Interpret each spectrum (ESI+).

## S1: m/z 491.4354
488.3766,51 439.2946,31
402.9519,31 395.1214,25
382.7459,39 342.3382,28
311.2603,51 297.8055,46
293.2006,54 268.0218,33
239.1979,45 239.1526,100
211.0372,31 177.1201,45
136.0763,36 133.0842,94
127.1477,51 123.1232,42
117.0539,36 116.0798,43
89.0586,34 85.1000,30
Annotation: By mass alone: 136.0763 C8H10NO+, 127.1477 C9H19+, 117.0539 C5H9O3+, 89.0586 C4H9O2+. Elutes at 8.5 min.

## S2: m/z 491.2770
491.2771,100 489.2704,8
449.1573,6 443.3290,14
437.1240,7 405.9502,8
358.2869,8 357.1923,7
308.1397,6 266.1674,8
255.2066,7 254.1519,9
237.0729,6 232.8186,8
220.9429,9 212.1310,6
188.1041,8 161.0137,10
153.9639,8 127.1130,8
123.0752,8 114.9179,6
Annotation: Best ion formula, uncertain: C29H40NaO5+. Another ion of the same compound would help confirm this. Elutes at 4.4 min.

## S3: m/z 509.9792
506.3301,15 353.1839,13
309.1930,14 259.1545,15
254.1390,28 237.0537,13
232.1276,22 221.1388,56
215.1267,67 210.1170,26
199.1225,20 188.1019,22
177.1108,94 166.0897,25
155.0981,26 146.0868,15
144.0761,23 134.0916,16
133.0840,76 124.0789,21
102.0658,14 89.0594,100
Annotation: By mass alone: 144.0761 C5H10N3O2+, 102.0658 C3H8N3O+, 89.0594 C4H9O2+. Elutes at 3.9 min.

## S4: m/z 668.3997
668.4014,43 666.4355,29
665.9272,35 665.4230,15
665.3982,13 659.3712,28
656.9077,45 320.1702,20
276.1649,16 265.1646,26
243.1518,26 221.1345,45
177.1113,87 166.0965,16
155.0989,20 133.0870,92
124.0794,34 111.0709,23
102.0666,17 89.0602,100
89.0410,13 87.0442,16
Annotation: By mass alone: 166.0965 C8H12N3O+, 89.0602 C4H9O2+, 87.0442 C4H7O2+. Elutes at 3.8 min.

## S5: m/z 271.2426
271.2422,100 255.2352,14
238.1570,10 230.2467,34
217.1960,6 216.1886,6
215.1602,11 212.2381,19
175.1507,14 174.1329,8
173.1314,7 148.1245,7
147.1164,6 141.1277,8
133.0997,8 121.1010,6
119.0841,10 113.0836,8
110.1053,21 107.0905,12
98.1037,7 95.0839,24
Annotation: Composition C20H31+; not identified further. A better scan would help confirm this. Some main peaks are unassigned, so the spectrum may be mixed. Elutes at 6.0 min.

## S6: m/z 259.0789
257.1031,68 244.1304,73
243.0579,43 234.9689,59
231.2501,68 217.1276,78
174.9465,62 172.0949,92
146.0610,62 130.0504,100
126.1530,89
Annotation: Best ion formula, uncertain: C8H15N6S2+. A better scan would help confirm this. Some main peaks are unassigned, so the spectrum may be mixed. Elutes at 2.1 min.

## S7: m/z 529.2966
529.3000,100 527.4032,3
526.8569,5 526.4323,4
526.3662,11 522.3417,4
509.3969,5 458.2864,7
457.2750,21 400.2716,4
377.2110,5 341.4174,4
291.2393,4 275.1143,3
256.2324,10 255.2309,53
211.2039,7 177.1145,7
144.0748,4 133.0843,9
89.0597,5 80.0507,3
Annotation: By mass alone: 89.0597 C4H9O2+. Elutes at 6.7 min.

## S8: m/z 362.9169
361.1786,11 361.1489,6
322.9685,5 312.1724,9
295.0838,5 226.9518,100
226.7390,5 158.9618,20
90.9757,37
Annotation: Likely inorganic or metal-containing ion. Elutes at 10.2 min.

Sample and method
Species: Homo sapiens
Instrument: maXis impact HD
Extract: 90% ethanol-water
Method: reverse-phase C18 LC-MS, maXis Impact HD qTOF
Material: stool (fecal swab)
Study: American Gut Phase 1 - Metabolomics
Keywords: human, stool, fecal, metabolome
Accession: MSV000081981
